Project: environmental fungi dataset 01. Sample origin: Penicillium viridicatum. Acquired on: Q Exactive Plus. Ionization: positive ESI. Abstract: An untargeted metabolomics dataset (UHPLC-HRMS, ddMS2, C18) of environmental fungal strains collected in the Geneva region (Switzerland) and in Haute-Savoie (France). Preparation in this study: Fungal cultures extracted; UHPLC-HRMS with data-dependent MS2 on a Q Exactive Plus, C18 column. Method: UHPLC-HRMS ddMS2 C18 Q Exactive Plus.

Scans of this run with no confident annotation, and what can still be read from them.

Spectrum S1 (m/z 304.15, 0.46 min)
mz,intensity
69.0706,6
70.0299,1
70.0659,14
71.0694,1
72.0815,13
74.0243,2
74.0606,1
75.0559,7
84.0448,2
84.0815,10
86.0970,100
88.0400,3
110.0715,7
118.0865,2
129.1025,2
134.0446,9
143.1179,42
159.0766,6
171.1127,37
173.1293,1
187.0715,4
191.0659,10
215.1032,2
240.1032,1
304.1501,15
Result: Low-mass fragments fit 171.1127 C8H15N2O2+, 159.0766 C6H11N2O3+, 143.1179 C7H15N2O+, 110.0715 C5H8N3+, 86.0970 C5H12N+. Possible markers: 86.0970 (leucine or isoleucine immonium).

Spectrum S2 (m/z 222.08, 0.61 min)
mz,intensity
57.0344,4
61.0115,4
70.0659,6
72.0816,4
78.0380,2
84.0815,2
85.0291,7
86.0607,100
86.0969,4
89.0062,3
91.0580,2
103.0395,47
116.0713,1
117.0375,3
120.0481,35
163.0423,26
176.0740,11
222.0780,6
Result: Low-mass fragments fit 103.0395 C4H7O3+, 86.0607 C4H8NO+.

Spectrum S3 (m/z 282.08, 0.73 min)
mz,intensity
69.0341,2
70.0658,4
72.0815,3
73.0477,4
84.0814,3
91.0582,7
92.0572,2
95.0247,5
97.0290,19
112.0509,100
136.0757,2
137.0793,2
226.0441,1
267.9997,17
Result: Low-mass fragments fit 112.0509 C4H6N3O+, 97.0290 C5H5O2+.

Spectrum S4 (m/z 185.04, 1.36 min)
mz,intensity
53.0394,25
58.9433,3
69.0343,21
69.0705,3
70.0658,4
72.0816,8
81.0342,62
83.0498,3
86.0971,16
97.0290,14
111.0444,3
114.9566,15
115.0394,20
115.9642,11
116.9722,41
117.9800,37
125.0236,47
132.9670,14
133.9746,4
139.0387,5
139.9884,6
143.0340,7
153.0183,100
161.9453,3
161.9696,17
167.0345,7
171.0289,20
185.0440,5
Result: Low-mass fragments fit 97.0290 C5H5O2+.

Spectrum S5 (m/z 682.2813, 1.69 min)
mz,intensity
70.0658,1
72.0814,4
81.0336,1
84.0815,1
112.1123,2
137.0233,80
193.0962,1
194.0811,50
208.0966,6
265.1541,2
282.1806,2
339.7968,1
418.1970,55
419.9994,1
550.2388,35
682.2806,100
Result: Low-mass fragments fit 137.0233 C7H5O3+.

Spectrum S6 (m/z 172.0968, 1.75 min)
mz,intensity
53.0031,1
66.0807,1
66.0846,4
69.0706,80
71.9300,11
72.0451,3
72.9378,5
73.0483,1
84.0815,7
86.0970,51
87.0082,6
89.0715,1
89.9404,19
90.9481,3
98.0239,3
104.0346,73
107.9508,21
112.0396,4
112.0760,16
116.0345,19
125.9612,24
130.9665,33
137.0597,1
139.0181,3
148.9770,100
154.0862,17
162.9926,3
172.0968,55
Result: Low-mass fragments fit 154.0862 C8H12NO2+, 116.0345 C4H6NO3+, 112.0760 C6H10NO+, 104.0346 C3H6NO3+, 87.0082 C3H3O3+, 86.0970 C5H12N+. Possible markers: 86.0970 (leucine or isoleucine immonium).

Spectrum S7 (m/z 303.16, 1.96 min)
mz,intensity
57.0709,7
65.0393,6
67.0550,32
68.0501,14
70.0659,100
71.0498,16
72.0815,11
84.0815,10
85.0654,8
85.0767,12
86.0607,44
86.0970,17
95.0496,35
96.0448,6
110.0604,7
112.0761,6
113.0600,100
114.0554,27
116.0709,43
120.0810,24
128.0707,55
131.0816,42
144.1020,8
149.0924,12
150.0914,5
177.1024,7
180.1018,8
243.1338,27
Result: Low-mass fragments fit 150.0914 C9H12NO+, 144.1020 C7H14NO2+, 131.0816 C5H11N2O2+, 128.0707 C6H10NO2+, 120.0810 C8H10N+, 116.0709 C5H10NO2+, 114.0554 C5H8NO2+, 113.0600 C6H9O2+, 112.0761 C6H10NO+, 110.0604 C6H8NO+, 96.0448 C5H6NO+, 95.0496 C6H7O+, 86.0970 C5H12N+, 86.0607 C4H8NO+, 85.0767 C4H9N2+, 85.0654 C5H9O+. Possible markers: 120.0810 (phenylalanine immonium), 86.0970 (leucine or isoleucine immonium).

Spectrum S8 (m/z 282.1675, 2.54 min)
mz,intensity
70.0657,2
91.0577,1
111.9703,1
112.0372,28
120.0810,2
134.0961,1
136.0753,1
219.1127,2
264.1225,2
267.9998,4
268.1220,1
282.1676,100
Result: Low-mass fragments fit 70.0657 C4H8N+.

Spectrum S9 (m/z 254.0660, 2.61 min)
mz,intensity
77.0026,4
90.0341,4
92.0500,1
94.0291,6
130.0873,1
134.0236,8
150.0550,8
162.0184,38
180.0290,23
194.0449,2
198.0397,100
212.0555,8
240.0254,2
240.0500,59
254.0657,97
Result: Low-mass fragments fit 150.0550 C8H8NO2+, 134.0236 C7H4NO2+, 94.0291 C5H4NO+.

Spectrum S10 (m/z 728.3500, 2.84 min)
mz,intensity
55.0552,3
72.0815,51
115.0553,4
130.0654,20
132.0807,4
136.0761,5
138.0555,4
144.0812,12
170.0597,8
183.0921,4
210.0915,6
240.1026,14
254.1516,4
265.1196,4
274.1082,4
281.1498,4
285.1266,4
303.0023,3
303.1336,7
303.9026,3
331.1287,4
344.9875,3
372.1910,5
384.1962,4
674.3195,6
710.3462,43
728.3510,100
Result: Low-mass fragments fit 144.0812 C10H10N+, 138.0555 C7H8NO2+, 136.0761 C8H10NO+, 132.0807 C9H10N+, 130.0654 C9H8N+. Possible markers: 130.0654 (indole methylene).

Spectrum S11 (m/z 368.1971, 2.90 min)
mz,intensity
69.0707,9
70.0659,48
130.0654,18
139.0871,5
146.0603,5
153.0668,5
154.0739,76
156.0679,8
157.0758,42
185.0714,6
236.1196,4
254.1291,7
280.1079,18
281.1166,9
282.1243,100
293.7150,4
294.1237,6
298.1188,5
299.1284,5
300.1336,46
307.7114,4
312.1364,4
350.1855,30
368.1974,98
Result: Low-mass fragments fit 139.0871 C7H11N2O+, 130.0654 C9H8N+. Possible markers: 130.0654 (indole methylene).

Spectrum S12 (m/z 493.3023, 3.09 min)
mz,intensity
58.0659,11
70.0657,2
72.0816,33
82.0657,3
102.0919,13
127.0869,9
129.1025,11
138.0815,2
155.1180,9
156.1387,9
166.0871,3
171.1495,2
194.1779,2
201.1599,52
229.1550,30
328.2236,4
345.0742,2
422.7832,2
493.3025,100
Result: Low-mass fragments fit 156.1387 C9H18NO+, 155.1180 C8H15N2O+, 129.1025 C6H13N2O+, 127.0869 C6H11N2O+, 102.0919 C5H12NO+.

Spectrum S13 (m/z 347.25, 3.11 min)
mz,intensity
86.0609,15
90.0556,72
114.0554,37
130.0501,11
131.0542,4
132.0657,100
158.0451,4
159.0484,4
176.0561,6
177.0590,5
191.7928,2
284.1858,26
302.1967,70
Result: Low-mass fragments fit 132.0657 C5H10NO3+, 130.0501 C5H8NO3+, 114.0554 C5H8NO2+, 90.0556 C3H8NO2+.

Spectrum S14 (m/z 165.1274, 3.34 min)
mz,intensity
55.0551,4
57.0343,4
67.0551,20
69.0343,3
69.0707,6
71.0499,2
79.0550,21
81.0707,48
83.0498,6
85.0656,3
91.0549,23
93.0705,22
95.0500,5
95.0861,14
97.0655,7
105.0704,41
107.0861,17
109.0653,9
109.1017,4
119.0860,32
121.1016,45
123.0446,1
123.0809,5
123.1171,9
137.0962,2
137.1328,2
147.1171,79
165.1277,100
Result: Low-mass fragments fit 147.1171 C11H15+, 123.1171 C9H15+, 123.0809 C8H11O+, 121.1016 C9H13+, 119.0860 C9H11+, 109.1017 C8H13+, 109.0653 C7H9O+, 107.0861 C8H11+, 105.0704 C8H9+, 95.0861 C7H11+, 93.0705 C7H9+, 91.0549 C7H7+. Possible markers: 91.0549 (benzyl or tropylium).
